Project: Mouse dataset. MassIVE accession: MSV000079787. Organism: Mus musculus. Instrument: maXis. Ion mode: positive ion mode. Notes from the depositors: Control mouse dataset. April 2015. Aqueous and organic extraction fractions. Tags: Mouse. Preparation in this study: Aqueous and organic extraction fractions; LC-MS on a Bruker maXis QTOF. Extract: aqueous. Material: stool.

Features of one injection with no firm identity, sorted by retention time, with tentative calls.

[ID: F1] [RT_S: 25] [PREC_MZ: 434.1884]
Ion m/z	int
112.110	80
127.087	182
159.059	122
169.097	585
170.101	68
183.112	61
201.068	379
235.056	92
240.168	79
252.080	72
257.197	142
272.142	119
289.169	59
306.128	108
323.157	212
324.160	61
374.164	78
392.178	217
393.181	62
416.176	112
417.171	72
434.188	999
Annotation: Likely formula C17H31N5O4S2 ([M+H]+, ion C17H32N5O4S2+). Class: Carboxylic acids and derivatives.
Peak assignments: 434.188 C17H32N5O4S2+ (precursor); 416.176 C17H30N5O3S2+ (H2O lost); 392.178 C15H30N5O3S2+ (C2H2O lost); 374.164 C15H28N5O2S2+ (C2H4O2 lost); 323.157 C12H27N4O2S2+ (C5H5NO2 lost); 306.128 C12H24N3O2S2+ (C5H8N2O2 lost); 289.169 C12H25N4O2S+ (C5H7NO2S lost); 272.142 C12H22N3O2S+ (C5H10N2O2S lost); 257.197 C12H25N4O2+ (C5H7NO2S2 lost); 240.168 C12H22N3O2+ (C5H10N2O2S2 lost); 183.112 C9H15N2O2+; 169.097 C8H13N2O2+; 159.059 C6H11N2OS+; 127.087 C6H11N2O+; 112.110 C7H14N+

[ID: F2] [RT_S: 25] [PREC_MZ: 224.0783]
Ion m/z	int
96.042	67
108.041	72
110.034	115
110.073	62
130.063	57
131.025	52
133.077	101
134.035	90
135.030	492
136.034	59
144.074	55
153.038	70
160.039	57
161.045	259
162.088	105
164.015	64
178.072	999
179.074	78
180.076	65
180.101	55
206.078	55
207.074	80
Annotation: Tentative composition C8H10N5O3+.
Candidates for C8H9N5O3 [M+H]+, with the chance of each: 2-[(6-oxo-1,7-dihydropurin-2-yl)amino]propanoic acid, CC(Nc1nc2nc[nH]c2c(=O)[nH]1)C(=O)O (0.39); other (0.61)
Peak assignments: 178.072 C7H8N5O+ (CH2O2 lost); 161.045 C7H5N4O+ (CH5NO2 lost); 135.030 C5H3N4O+ (C3H7NO2 lost); 134.035 C6H4N3O+ (C2H6N2O2 lost); 110.034 C4H4N3O+ (C4H6N2O2 lost)

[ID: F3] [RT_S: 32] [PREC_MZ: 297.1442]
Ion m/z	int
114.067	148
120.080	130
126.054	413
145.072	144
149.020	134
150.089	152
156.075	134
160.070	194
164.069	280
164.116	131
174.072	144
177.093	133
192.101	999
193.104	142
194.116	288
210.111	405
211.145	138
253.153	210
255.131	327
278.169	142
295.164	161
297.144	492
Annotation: Tentative composition C14H21N2O5+. A better scan would help confirm this.
Peak assignments: 297.144 C14H21N2O5+ (precursor); 255.131 C12H19N2O4+ (C2H2O lost); 253.153 C13H21N2O3+ (CO2 lost); 210.111 C11H16NO3+ (C3H5NO2 lost); 194.116 C11H16NO2+ (C3H5NO3 lost); 192.101 C11H14NO2+ (C3H7NO3 lost); 164.069 C9H10NO2+ (C5H11NO3 lost); 126.054 C6H8NO2+ (C8H13NO3 lost); 120.080 C8H10N+ (C6H11NO5 lost)

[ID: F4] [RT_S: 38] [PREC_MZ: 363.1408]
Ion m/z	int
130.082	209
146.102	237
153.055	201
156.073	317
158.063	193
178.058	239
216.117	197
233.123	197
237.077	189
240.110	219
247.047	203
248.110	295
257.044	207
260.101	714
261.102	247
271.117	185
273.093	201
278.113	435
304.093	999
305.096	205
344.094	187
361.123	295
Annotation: No formula scored well. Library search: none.

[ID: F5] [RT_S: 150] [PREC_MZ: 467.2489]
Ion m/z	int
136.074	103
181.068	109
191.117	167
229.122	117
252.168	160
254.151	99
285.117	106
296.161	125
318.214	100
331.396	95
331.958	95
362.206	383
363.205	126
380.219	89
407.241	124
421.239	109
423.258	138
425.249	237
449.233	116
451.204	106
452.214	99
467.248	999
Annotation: Tentative composition C22H35N4O7+.
Peak assignments: 467.248 C22H35N4O7+ (precursor); 425.249 C21H35N3O6+•; 423.258 C21H35N4O5+ (CO2 lost); 421.239 C21H33N4O5+ (CH2O2 lost); 407.241 C21H33N3O5+•; 363.205 C20H29NO5+•; 362.206 C19H28N3O4+ (C3H7NO3 lost); 285.117 C11H17N4O5+ (C11H18O2 lost); 252.168 C13H22N3O2+; 229.122 C15H17O2+; 191.117 C11H15N2O+

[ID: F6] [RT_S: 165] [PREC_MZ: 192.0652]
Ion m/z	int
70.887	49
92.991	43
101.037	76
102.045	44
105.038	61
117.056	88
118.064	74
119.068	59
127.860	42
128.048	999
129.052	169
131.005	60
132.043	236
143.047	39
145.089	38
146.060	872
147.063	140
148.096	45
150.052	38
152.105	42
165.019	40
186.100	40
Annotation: Likely formula C10H9NO3 ([M+H]+, ion C10H10NO3+). A better scan would help confirm this.
Candidates for C10H9NO3 [M+H]+, with the chance of each: (2-oxo-2,3-dihydro-1H-indol-3-yl)acetic acid, O=C(O)CC1C(O)=Nc2ccccc21 (0.24); 5-hydroxyindole-3-acetic acid, O=C(O)Cc1c[nH]c2ccc(O)cc12 (0.04); other (0.72)
Peak assignments: 146.060 C9H8NO+ (CH2O2 lost); 132.043 C8H6NO+ (C2H4O2 lost); 128.048 C9H6N+ (CH2O2 + H2O lost); 118.064 C8H8N+ (C2H2O3 lost)

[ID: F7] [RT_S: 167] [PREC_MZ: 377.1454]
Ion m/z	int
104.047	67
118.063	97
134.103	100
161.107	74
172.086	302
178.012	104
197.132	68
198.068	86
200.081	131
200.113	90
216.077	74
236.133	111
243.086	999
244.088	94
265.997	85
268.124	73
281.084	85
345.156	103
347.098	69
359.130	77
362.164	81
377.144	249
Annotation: Tentatively Riboflavin, Cc1cc2nc3c(=O)[nH]c(=O)nc-3n(CC(O)C(O)C(O)CO)c2cc1C (C17H20N4O6, [M+H]+). Class: Pteridines and derivatives.
Candidates for C17H20N4O6 [M+H]+, with the chance of each: Riboflavin, Cc1cc2nc3c(=O)[nH]c(=O)nc-3n(CC(O)C(O)C(O)CO)c2cc1C (0.68); Cc1cc2nc(-c3nnco3)c(=O)n(CC(O)C(O)C(O)CO)c2cc1C (0.08); Cc1cc2nc3[nH]c(=O)n(CC(O)C(O)C(O)CO)c(=O)c3nc2cc1C (0.05); other (0.19)
Peak assignments: 377.144 C17H21N4O6+ (precursor); 347.098 C15H15N4O6+ (C2H6 lost); 200.081 C11H10N3O+ (C6H11NO5 lost); 197.132 C15H17+ (C2H4N4O6 lost); 172.086 C10H10N3+; 161.107 C10H13N2+

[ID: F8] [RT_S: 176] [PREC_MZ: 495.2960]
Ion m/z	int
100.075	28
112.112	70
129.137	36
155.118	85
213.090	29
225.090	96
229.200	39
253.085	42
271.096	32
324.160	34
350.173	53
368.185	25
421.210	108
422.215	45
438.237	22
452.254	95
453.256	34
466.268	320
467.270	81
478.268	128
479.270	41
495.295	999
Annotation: Likely formula C28H38N4O4 ([M+H]+, ion C28H39N4O4+). Class: Macrolactams.
Candidates for C28H38N4O4 [M+H]+, with the chance of each: O=C1CC2NCCCNCCCCN(CCCN1)C(=O)CCc1ccc(O)c(c1)Oc1ccc2cc1 (in silico) (0.17); other (0.83)
Peak assignments: 495.295 C28H39N4O4+ (precursor); 478.268 C28H36N3O4+ (NH3 lost); 466.268 C27H36N3O4+ (CH3N lost); 452.254 C26H34N3O4+ (C2H5N lost); 438.237 C25H32N3O4+ (C3H7N lost); 421.210 C25H29N2O4+ (C3H10N2 lost); 368.185 C22H26NO4+ (C6H13N3 lost); 350.173 C22H24NO3+ (C6H15N3O lost); 324.160 C20H22NO3+ (C8H17N3O lost); 253.085 C16H13O3+; 229.200 C11H25N4O+; 225.090 C15H13O2+; 213.090 C14H13O2+; 155.118 C8H15N2O+; 129.137 C7H17N2+; 112.112 C7H14N+; 100.075 C5H10NO+

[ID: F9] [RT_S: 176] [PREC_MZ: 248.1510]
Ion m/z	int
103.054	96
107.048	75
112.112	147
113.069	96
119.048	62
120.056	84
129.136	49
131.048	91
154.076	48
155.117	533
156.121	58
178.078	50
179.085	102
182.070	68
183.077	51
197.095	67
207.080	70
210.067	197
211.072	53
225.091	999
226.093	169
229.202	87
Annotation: Small ions: 112.112 C7H14N+. No formula scored well. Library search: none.

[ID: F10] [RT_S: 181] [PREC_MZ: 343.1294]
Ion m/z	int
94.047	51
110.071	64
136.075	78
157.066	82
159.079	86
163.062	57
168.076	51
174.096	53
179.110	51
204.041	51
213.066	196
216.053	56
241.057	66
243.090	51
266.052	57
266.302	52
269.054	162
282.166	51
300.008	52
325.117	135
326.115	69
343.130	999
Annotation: Mass differences fit H2O to 325.117. No formula scored well. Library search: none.

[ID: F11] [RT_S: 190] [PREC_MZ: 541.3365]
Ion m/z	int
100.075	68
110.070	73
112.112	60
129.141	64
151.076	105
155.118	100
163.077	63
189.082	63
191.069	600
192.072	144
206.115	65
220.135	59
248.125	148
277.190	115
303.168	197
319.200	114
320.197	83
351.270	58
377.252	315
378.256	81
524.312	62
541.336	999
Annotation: Likely formula C30H44N4O5 ([M+H]+, ion C30H45N4O5+).
Peak assignments: 541.336 C30H45N4O5+ (precursor); 524.312 C30H42N3O5+ (NH3 lost); 377.252 C20H33N4O3+ (C10H12O2 lost); 319.200 C18H27N2O3+; 303.168 C17H23N2O3+; 277.190 C16H25N2O2+; 191.069 C11H11O3+; 155.118 C8H15N2O+; 112.112 C7H14N+; 110.070 C5H8N3+; 100.075 C5H10NO+

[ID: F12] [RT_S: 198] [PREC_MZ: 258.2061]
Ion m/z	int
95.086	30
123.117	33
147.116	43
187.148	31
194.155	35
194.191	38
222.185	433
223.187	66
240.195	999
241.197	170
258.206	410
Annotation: Likely formula C14H27NO3 ([M+H]+, ion C14H28NO3+).
Candidates for C14H27NO3 [M+H]+, with the chance of each: CC1NC(CCCCCCCC(=O)O)CCC1O (0.12); other (0.88)
Peak assignments: 258.206 C14H28NO3+ (precursor); 240.195 C14H26NO2+ (H2O lost); 222.185 C14H24NO+ (2 H2O lost); 147.116 C11H15+ (C3H13NO3 lost)

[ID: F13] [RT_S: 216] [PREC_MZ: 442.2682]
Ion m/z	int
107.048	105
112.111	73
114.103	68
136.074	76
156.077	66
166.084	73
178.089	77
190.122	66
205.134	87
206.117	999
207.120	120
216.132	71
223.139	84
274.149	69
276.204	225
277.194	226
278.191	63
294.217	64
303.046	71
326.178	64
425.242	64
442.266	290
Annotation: Tentative composition C25H36N3O4+.
Peak assignments: 442.266 C25H36N3O4+ (precursor); 425.242 C25H33N2O4+ (NH3 lost); 294.217 C16H28N3O2+ (C9H8O2 lost); 278.191 C20H24N+ (C5H12N2O4 lost); 277.194 C21H25+ (C4H11N3O4 lost); 216.132 C9H18N3O3+; 206.117 C12H16NO2+; 205.134 C12H17N2O+; 190.122 C12H16NO+; 156.077 C6H10N3O2+; 114.103 C5H12N3+; 112.111 C7H14N+; 107.048 C7H7O+

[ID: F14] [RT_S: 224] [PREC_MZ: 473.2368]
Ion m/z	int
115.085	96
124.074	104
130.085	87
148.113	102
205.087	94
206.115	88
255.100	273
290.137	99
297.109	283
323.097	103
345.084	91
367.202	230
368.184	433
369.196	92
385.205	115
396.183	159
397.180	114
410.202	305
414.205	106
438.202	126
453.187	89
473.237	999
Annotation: Mass differences fit H2O + NH3 to 438.202. Small ions: 115.085 C5H11N2O+. No formula scored well. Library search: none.

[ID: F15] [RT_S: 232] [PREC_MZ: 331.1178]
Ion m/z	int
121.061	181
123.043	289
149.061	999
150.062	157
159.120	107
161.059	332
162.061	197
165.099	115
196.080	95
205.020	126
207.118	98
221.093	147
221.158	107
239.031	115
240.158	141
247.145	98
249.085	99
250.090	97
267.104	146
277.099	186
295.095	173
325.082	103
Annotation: Tentative composition C18H19O6+.

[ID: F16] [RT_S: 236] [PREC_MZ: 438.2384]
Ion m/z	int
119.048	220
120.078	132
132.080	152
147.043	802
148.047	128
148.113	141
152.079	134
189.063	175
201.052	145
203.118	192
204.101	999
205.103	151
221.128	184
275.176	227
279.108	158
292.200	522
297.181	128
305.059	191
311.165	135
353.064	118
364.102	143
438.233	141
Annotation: [M+H]+ of C25H31N3O4; a weak lead is Dicoumaroyl Spermidine, O=C(C=Cc1ccc(O)cc1)NCCCCNCCCNC(=O)C=Cc1ccc(O)cc1 or something close to it.
Candidates for C25H31N3O4 [M+H]+, with the chance of each: Dicoumaroyl Spermidine, O=C(C=Cc1ccc(O)cc1)NCCCCNCCCNC(=O)C=Cc1ccc(O)cc1 (0.34); other (0.66)
Peak assignments: 438.233 C25H32N3O4+ (precursor); 297.181 C15H25N2O4+ (C10H7N lost); 292.200 C16H26N3O2+ (C9H6O2 lost); 275.176 C16H23N2O2+ (C9H9NO2 lost); 221.128 C12H17N2O2+; 204.101 C12H14NO2+; 203.118 C12H15N2O+; 201.052 C10H7N3O2+•; 147.043 C9H7O2+; 132.080 C9H10N+; 119.048 C8H7O+

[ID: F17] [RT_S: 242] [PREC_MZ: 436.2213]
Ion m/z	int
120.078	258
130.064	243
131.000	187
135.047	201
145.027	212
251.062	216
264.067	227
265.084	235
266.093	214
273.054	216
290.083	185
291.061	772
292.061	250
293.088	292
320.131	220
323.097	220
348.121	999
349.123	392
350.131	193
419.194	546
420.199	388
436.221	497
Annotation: Tentative composition C25H30N3O4+.
Peak assignments: 436.221 C25H30N3O4+ (precursor); 419.194 C25H27N2O4+ (NH3 lost); 348.121 C21H18NO4+ (C4H12N2 lost); 320.131 C23H16N2+•; 292.061 C17H10NO4+ (C8H20N2 lost); 291.061 C16H9N3O3+•; 265.084 C17H13O3+ (C8H17N3O lost); 145.027 C9H5O2+; 130.064 C9H8N+

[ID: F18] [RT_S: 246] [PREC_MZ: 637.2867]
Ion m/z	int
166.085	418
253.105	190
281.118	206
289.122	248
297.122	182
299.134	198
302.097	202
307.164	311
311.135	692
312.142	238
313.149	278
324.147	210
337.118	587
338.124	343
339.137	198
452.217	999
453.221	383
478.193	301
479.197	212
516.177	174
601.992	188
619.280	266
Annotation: Likely formula C33H40N4O9 ([M+H]+, ion C33H41N4O9+). A better scan would help confirm this.
Peak assignments: 516.177 C30H28O8+•; 337.118 C19H17N2O4+; 324.147 C22H18N3+; 312.142 C15H22NO6+; 307.164 C16H23N2O4+; 297.122 C17H17N2O3+; 281.118 C18H17O3+; 166.085 C9H12NO2+

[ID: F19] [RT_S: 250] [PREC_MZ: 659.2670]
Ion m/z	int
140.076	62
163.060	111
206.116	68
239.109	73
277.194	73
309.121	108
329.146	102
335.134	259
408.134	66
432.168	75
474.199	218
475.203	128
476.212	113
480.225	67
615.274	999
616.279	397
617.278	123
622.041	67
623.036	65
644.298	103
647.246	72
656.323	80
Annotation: Likely formula C33H40N4O9 ([M+Na]+, ion C33H40N4NaO9+). Another ion of the same compound would help confirm this.
Peak assignments: 615.274 C32H40N4NaO7+ (CO2 lost); 476.212 C25H31N3NaO5+ (C8H9NO4 lost); 408.134 C16H23N3NaO8+; 277.194 C21H25+; 239.109 C8H16N4NaO3+; 206.116 C12H16NO2+

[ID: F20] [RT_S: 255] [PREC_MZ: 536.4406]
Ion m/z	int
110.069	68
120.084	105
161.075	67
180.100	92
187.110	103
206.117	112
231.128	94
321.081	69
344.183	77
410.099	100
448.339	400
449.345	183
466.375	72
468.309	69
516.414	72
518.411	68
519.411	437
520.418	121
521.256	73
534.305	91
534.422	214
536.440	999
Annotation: Tentative composition C31H58N3O4+.

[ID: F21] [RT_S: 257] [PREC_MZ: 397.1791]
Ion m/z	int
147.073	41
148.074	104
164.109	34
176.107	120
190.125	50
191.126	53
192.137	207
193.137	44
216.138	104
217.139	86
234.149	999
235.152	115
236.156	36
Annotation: Tentative composition C19H29N2O5S+.
Peak assignments: 234.149 C14H20NO2+ (C5H9NO3S lost); 216.138 C14H18NO+ (C5H11NO4S lost); 192.137 C12H18NO+; 191.126 C9H19O4+; 190.125 C9H20NOS+; 176.107 C11H14NO+; 148.074 C9H10NO+

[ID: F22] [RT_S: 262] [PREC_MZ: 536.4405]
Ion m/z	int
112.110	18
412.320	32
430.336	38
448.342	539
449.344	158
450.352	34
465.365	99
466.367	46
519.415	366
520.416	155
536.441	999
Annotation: Likely formula C31H57N3O4 ([M+H]+, ion C31H58N3O4+). Class: Steroids and steroid derivatives.
Candidates for C31H57N3O4 [M+H]+, with the chance of each: CC(CCC(=O)NCCCNCCCCN)C1CCC2C3C(O)C(O)C4CC(O)CCC4(C)C3CCC12C (in silico) (0.13); Spermidine-CA, CC(CCC(=O)NCCCNCCCCN)C1CCC2C3C(O)CC4CC(O)CCC4(C)C3CC(O)C12C (in silico) (0.03); other (0.84)
Peak assignments: 536.441 C31H58N3O4+ (precursor); 519.415 C31H55N2O4+ (NH3 lost); 465.365 C27H49N2O4+ (C4H9N lost); 448.342 C27H46NO4+ (C4H12N2 lost)
